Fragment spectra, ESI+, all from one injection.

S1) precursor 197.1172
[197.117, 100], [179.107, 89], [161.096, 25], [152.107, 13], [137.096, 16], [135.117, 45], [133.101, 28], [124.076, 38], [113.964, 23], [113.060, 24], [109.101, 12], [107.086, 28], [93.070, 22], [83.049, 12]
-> [M+H]+ of C11H16O3, probably Loliolide, CC1(C)CC(O)CC2(C)OC(=O)C=C12. Class: Benzofurans. Estimated probability 0.79. Observed at 2.5 min.
Candidates for C11H16O3 [M+H]+, with the chance of each: Loliolide, CC1(C)CC(O)CC2(C)OC(=O)C=C12: 0.79 | something else: 0.21
Peak formulas, by exact mass: 83.049 = C5H7O+ | 93.070 = C7H9+ | 107.086 = C8H11+ (loss of C3H6O3) | 109.101 = C8H13+ (loss of C3H4O3) | 113.060 = C6H9O2+ (loss of C5H8O) | 133.101 = C10H13+ (loss of CH2O2 + H2O) | 135.117 = C10H15+ (loss of CH2O3) | 137.096 = C9H13O+ (loss of C2H4O2) | 161.096 = C11H13O+ (loss of 2 H2O) | 179.107 = C11H15O2+ (loss of H2O) | 197.117 = C11H17O3+ (precursor)

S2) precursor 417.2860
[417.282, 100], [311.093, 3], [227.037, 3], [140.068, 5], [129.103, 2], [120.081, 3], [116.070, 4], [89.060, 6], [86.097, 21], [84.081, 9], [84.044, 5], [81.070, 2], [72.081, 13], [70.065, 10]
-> By mass alone: 129.103 C6H13N2O+, 120.081 C8H10N+, 116.070 C5H10NO2+, 89.060 C4H9O2+, 86.097 C5H12N+, 84.081 C5H10N+, 84.044 C4H6NO+, 81.070 C6H9+, 72.081 C4H10N+, 70.065 C4H8N+. Candidate ion formulas, none certain: C23H37N4O3+ (score 0.31, explains 84%). Observed at 2.5 min.

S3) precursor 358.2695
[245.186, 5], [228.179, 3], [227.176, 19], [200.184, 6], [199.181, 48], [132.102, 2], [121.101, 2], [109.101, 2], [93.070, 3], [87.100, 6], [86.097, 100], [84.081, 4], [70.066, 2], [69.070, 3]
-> Ion C18H36N3O4+, likely [M+H]+ of C18H35N3O4; structure open. Estimated probability 0.98. Observed at 2.5 min.
Candidates for C18H35N3O4 [M+H]+, with the chance of each: Leu-leu-leu, CC(C)CC(N)C(=O)NC(CC(C)C)C(=O)NC(CC(C)C)C(=O)O: 0.15 | Ile-Ile-Ile, CCC(C)C(N)C(=O)NC(C(=O)NC(C(=O)O)C(C)CC)C(C)CC: 0.04 | something else: 0.81
Peak formulas, by exact mass: 84.081 = C5H10N+ | 86.097 = C5H12N+ | 199.181 = C11H23N2O+ | 227.176 = C12H23N2O2+ | 245.186 = C12H25N2O3+

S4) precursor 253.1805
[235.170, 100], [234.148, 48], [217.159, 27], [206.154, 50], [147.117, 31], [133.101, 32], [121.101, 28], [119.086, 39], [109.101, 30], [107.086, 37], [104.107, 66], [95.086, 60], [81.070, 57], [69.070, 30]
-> Neutral losses: H2O to 235.170, 2 H2O to 217.159. By mass alone: 147.117 C11H15+, 133.101 C10H13+, 119.086 C9H11+, 109.101 C8H13+, 107.086 C8H11+, 104.107 C5H14NO+, 95.086 C7H11+, 81.070 C6H9+, 69.070 C5H9+. Observed at 2.5 min.

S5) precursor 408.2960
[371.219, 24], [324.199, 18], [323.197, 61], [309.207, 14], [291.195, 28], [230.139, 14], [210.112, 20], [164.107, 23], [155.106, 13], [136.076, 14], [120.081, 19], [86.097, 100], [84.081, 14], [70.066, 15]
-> By mass alone: 164.107 C10H14NO+, 120.081 C8H10N+, 86.097 C5H12N+, 84.081 C5H10N+, 70.066 C4H8N+. Observed at 2.5 min.

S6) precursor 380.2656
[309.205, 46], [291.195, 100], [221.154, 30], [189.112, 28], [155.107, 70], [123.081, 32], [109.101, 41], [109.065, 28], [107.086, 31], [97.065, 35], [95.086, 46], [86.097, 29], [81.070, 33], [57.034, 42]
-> Ion formula probably C18H38NO7+. Estimated probability 0.78. Observed at 2.5 min.
Peak formulas, by exact mass: 57.034 = C3H5O+ | 81.070 = C6H9+ | 95.086 = C7H11+ | 97.065 = C6H9O+ | 107.086 = C8H11+ | 109.065 = C7H9O+ | 109.101 = C8H13+ | 123.081 = C8H11O+ | 155.107 = C9H15O2+ | 189.112 = C9H17O4+ | 291.195 = C18H27O3+ (loss of H11NO4) | 309.205 = C18H29O4+ (loss of H9NO3)

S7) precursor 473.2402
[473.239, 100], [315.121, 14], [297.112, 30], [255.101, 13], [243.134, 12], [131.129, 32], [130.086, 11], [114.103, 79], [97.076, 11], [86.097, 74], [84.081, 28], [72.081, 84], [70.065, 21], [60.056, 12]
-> Ion C24H33N4O6+, likely [M+H]+ of C24H32N4O6; structure open. A better scan would help confirm this. Estimated probability 0.85. Observed at 2.5 min.
Peak formulas, by exact mass: 70.065 = C4H8N+ | 72.081 = C4H10N+ | 84.081 = C5H10N+ | 86.097 = C5H12N+ | 97.076 = C5H9N2+ | 114.103 = C5H12N3+ | 130.086 = C6H12NO2+ | 131.129 = C5H15N4+ | 243.134 = C11H19N2O4+ | 255.101 = C16H15O3+ | 297.112 = C18H17O4+ | 315.121 = C16H17N3O4+• | 473.239 = C24H33N4O6+ (precursor)

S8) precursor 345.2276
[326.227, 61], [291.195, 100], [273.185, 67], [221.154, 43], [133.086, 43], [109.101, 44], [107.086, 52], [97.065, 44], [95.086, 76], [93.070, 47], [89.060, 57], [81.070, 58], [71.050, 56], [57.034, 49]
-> Neutral losses: 3 H2O to 291.195. By mass alone: 133.086 C6H13O3+, 109.101 C8H13+, 107.086 C8H11+, 97.065 C6H9O+, 95.086 C7H11+, 93.070 C7H9+, 89.060 C4H9O2+, 81.070 C6H9+, 71.050 C4H7O+, 57.034 C3H5O+. Observed at 2.6 min.

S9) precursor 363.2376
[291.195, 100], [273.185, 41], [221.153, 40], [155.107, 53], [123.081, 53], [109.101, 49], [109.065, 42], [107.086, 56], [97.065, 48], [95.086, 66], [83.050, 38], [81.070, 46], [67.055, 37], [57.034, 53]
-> By mass alone: 155.107 C9H15O2+, 123.081 C8H11O+, 109.101 C8H13+, 109.065 C7H9O+, 107.086 C8H11+, 97.065 C6H9O+, 95.086 C7H11+, 83.050 C5H7O+, 81.070 C6H9+, 67.055 C5H7+, 57.034 C3H5O+. Observed at 2.6 min.

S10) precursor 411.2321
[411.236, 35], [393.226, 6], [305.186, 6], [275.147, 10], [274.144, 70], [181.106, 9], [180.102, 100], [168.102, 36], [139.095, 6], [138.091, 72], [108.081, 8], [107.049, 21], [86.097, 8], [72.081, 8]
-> By mass alone: 138.091 C8H12NO+, 108.081 C7H10N+, 107.049 C7H7O+, 86.097 C5H12N+, 72.081 C4H10N+. Candidate ion formulas, none certain: C21H35N2O4S+ (score 0.11, explains 89%). Observed at 2.6 min.

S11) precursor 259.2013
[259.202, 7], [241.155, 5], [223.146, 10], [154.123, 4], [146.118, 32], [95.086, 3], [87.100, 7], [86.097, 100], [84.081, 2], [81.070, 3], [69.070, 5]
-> Tentatively Leu-leu-ome, COC(=O)C(CC(C)C)NC(=O)C(N)CC(C)C or a related isomer (C13H26N2O3, [M+H]+). Class: Carboxylic acids and derivatives. Estimated probability 0.51. Observed at 2.6 min.
Candidates for C13H26N2O3 [M+H]+, with the chance of each: Leu-leu-ome, COC(=O)C(CC(C)C)NC(=O)C(N)CC(C)C: 0.51 | something else: 0.49
Peak formulas, by exact mass: 69.070 = C5H9+ | 86.097 = C5H12N+ | 146.118 = C7H16NO2+ | 259.202 = C13H27N2O3+ (precursor)

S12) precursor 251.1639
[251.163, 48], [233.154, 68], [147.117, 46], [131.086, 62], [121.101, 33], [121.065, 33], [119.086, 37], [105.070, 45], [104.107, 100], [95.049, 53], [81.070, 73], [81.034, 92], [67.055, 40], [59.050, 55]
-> The ion is C15H23O3+. Estimated probability 1.00. Observed at 2.6 min.
Candidates for C15H22O3 [M+H]+, with the chance of each: 11-(furan-2-yl)undec-9-enoic acid, O=C(O)CCCCCCCC=CCc1ccco1: 0.19 | something else: 0.81
Peak formulas, by exact mass: 59.050 = C3H7O+ | 67.055 = C5H7+ | 81.034 = C5H5O+ | 81.070 = C6H9+ | 95.049 = C6H7O+ | 105.070 = C8H9+ | 119.086 = C9H11+ | 121.065 = C8H9O+ | 131.086 = C10H11+ | 147.117 = C11H15+ | 233.154 = C15H21O2+ (loss of H2O) | 251.163 = C15H23O3+ (precursor)

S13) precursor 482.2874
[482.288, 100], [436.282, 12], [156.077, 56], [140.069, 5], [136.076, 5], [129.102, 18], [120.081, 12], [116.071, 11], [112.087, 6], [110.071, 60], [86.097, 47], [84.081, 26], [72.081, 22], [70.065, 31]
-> Neutral losses: CH2O2 to 436.282. Candidate ion formulas, none certain: C24H40N3O7+ (score 0.55, explains 91%). If right, neutral C24H39N3O7, [M+H]+. If C24H40N3O7+: assigned ions: 436.282 C23H38N3O5+, 156.077 C6H10N3O2+, 136.076 C8H10NO+, 129.102 C6H13N2O+, 120.081 C8H10N+, 116.071 C5H10NO2+, 112.087 C5H10N3+, 110.071 C5H8N3+, 86.097 C5H12N+, 84.081 C5H10N+, 72.081 C4H10N+, 70.065 C4H8N+. Observed at 2.6 min.

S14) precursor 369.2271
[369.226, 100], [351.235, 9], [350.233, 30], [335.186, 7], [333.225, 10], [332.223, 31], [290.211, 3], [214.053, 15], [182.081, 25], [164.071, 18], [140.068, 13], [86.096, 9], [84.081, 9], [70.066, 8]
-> By mass alone: 86.096 C5H12N+, 84.081 C5H10N+, 70.066 C4H8N+. Observed at 2.6 min.

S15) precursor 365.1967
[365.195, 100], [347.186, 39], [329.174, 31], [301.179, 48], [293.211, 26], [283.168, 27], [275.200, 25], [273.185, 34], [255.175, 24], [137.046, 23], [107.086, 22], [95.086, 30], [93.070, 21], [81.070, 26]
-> Neutral losses: H2O to 347.186. By mass alone: 107.086 C8H11+, 95.086 C7H11+, 93.070 C7H9+, 81.070 C6H9+. Candidate ion formulas, none certain: C21H25N4O2+ (score 0.25, explains 89%). Observed at 2.6 min.

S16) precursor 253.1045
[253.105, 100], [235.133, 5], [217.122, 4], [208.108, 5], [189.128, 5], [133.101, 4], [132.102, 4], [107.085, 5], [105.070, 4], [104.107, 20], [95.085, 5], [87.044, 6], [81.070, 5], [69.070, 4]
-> Ion formula probably C11H18NaO5+. Estimated probability 0.60. Observed at 2.6 min.
Peak formulas, by exact mass: 69.070 = C5H9+ | 81.070 = C6H9+ | 87.044 = C4H7O2+ | 95.085 = C7H11+ | 105.070 = C8H9+ | 107.085 = C8H11+ | 133.101 = C10H13+ | 253.105 = C11H18NaO5+ (precursor)

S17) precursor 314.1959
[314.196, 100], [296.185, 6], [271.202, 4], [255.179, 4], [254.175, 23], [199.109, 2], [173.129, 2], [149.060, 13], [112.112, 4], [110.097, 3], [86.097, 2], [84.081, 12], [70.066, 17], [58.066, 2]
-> Ion formula probably C16H28NO5+. This spectrum alone may not be enough to confirm it. Estimated probability 0.60. Observed at 2.6 min.
Peak formulas, by exact mass: 149.060 = C9H9O2+ | 254.175 = C14H24NO3+ (loss of C2H4O2) | 296.185 = C16H26NO4+ (loss of H2O) | 314.196 = C16H28NO5+ (precursor)

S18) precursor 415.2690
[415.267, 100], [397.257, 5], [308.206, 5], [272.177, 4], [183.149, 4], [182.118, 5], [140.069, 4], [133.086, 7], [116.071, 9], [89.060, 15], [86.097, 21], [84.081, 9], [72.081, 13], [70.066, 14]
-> By mass alone: 133.086 C6H13O3+, 116.071 C5H10NO2+, 89.060 C4H9O2+, 86.097 C5H12N+, 84.081 C5H10N+, 72.081 C4H10N+, 70.066 C4H8N+. Observed at 2.6 min.

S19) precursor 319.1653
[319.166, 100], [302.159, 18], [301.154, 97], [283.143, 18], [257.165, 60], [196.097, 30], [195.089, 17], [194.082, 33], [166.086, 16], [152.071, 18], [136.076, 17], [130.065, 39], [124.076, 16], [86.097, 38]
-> Ion C17H23N2O4+, likely [M+H]+ of C17H22N2O4; structure open. A better scan would help confirm this. Estimated probability 0.86. Observed at 2.6 min.
Peak formulas, by exact mass: 86.097 = C5H12N+ | 124.076 = C7H10NO+ | 130.065 = C9H8N+ | 136.076 = C8H10NO+ | 152.071 = C8H10NO2+ | 166.086 = C9H12NO2+ | 194.082 = C10H12NO3+ | 195.089 = C10H13NO3+• | 196.097 = C10H14NO3+ | 257.165 = C16H21N2O+ (loss of CH2O3) | 283.143 = C17H19N2O2+ (loss of 2 H2O) | 301.154 = C17H21N2O3+ (loss of H2O) | 319.166 = C17H23N2O4+ (precursor)

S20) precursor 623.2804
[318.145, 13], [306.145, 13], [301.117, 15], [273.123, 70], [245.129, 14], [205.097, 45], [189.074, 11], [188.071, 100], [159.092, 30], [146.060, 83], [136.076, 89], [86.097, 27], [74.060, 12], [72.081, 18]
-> Ion formula probably C31H39N6O8+. Estimated probability 0.76. Observed at 2.6 min.
Peak formulas, by exact mass: 72.081 = C4H10N+ | 74.060 = C3H8NO+ | 86.097 = C5H12N+ | 136.076 = C8H10NO+ | 146.060 = C9H8NO+ | 159.092 = C10H11N2+ | 188.071 = C11H10NO2+ | 205.097 = C11H13N2O2+ | 245.129 = C14H17N2O2+ | 273.123 = C15H17N2O3+ | 306.145 = C15H20N3O4+ | 318.145 = C16H20N3O4+

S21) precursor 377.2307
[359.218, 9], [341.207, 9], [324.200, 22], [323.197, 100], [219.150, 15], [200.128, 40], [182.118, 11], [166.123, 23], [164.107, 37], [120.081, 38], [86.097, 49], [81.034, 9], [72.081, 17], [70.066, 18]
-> Ion C17H33N2O7+, likely [M+H]+ of C17H32N2O7; structure open. Estimated probability 0.87. Observed at 2.6 min.
Peak formulas, by exact mass: 70.066 = C4H8N+ | 72.081 = C4H10N+ | 81.034 = C5H5O+ | 86.097 = C5H12N+ | 120.081 = C8H10N+ | 164.107 = C10H14NO+ | 166.123 = C10H16NO+ | 182.118 = C10H16NO2+ | 200.128 = C10H18NO3+ | 323.197 = C17H27N2O4+ (loss of 3 H2O) | 341.207 = C17H29N2O5+ (loss of 2 H2O) | 359.218 = C17H31N2O6+ (loss of H2O)

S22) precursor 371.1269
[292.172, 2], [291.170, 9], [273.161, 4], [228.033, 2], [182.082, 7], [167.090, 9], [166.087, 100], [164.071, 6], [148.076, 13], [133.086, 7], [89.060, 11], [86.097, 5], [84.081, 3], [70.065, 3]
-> Candidate ion formulas, none certain: C16H23N2O6S+ (score 0.60, explains 88%). If right, neutral C16H22N2O6S, [M+H]+. If C16H23N2O6S+: main product ions: 291.170 C16H23N2O3+, 273.161 C16H21N2O2+, 182.082 C9H12NO3+, 166.087 C9H12NO2+, 164.071 C9H10NO2+, 148.076 C9H10NO+, 133.086 C6H13O3+, 89.060 C4H9O2+, 86.097 C5H12N+. Observed at 2.6 min.

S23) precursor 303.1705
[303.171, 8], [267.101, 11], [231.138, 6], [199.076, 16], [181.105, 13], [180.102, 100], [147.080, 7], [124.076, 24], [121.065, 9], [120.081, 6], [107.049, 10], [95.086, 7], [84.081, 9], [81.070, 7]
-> The ion is C17H23N2O3+. A better scan would help confirm this. Estimated probability 0.97. Observed at 2.6 min.
Peak formulas, by exact mass: 81.070 = C6H9+ | 84.081 = C5H10N+ | 95.086 = C7H11+ | 107.049 = C7H7O+ | 120.081 = C8H10N+ | 121.065 = C8H9O+ | 124.076 = C7H10NO+ | 147.080 = C10H11O+ | 180.102 = C10H14NO2+ | 199.076 = C13H11O2+ | 231.138 = C15H19O2+ (loss of C2H4N2O) | 303.171 = C17H23N2O3+ (precursor)

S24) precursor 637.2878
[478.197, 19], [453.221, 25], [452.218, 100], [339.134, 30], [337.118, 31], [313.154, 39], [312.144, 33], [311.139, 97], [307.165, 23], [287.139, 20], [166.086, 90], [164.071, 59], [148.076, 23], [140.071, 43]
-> Ion formula probably C33H41N4O9+. Estimated probability 0.74. Observed at 2.6 min.
Peak formulas, by exact mass: 140.071 = C7H10NO2+ | 148.076 = C9H10NO+ | 164.071 = C9H10NO2+ | 166.086 = C9H12NO2+ | 287.139 = C16H19N2O3+ | 307.165 = C16H23N2O4+ | 311.139 = C18H19N2O3+ | 313.154 = C18H21N2O3+ | 337.118 = C19H17N2O4+ | 339.134 = C19H19N2O4+ | 452.218 = C25H30N3O5+ | 478.197 = C26H28N3O6+

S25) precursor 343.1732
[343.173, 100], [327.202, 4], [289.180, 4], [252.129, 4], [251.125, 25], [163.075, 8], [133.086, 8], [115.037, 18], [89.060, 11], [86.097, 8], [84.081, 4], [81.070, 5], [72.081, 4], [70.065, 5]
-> By mass alone: 89.060 C4H9O2+, 86.097 C5H12N+, 84.081 C5H10N+, 81.070 C6H9+, 72.081 C4H10N+, 70.065 C4H8N+. Observed at 2.6 min.

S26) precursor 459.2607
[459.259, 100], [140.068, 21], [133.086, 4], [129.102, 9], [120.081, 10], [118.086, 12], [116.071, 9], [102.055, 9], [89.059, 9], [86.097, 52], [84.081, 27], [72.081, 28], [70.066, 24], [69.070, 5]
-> Ion formula probably C24H35N4O5+. This spectrum alone may not be enough to confirm it. Estimated probability 0.63. Observed at 2.6 min.
Candidates for C24H34N4O5 [M+H]+, with the chance of each: CC(C)C(N)C(=O)N1CCCC1C(=O)N1CCCC1C(=O)NC(Cc1ccccc1)C(=O)O (in silico): 0.12 | something else: 0.88
Peak formulas, by exact mass: 69.070 = C5H9+ | 70.066 = C4H8N+ | 72.081 = C4H10N+ | 84.081 = C5H10N+ | 86.097 = C5H12N+ | 102.055 = C4H8NO2+ | 116.071 = C5H10NO2+ | 118.086 = C5H12NO2+ | 120.081 = C8H10N+ | 129.102 = C6H13N2O+ | 459.259 = C24H35N4O5+ (precursor)

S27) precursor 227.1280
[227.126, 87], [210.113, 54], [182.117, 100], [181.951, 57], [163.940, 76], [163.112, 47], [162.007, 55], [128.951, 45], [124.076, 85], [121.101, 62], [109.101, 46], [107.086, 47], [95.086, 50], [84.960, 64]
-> Neutral losses: CH2O2 + H2O to 163.112, C5H8O4 to 95.086. By mass alone: 163.112 C11H15O+, 109.101 C8H13+, 107.086 C8H11+, 95.086 C7H11+. Observed at 2.6 min.

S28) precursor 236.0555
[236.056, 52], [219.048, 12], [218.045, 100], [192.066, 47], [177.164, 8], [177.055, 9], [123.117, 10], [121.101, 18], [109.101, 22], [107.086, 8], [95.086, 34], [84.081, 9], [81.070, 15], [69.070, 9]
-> Ion formula probably C11H10NO5+. Estimated probability 0.74. Observed at 2.6 min.
Peak formulas, by exact mass: 177.055 = C10H9O3+ (loss of CHNO2) | 192.066 = C10H10NO3+ (loss of CO2) | 218.045 = C11H8NO4+ (loss of H2O) | 236.056 = C11H10NO5+ (precursor)

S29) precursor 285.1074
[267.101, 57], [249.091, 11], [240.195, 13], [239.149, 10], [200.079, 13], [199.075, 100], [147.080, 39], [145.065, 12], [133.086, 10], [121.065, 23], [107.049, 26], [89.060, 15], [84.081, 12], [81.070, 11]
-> By mass alone: 89.060 C4H9O2+, 84.081 C5H10N+, 81.070 C6H9+. Observed at 2.6 min.

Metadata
Organism: Mus musculus
Mass spectrometer: Q Exactive
Material: feces
Method: C18 UHPLC, Q Exactive, positive mode
Strain: C57BL/6N
Study: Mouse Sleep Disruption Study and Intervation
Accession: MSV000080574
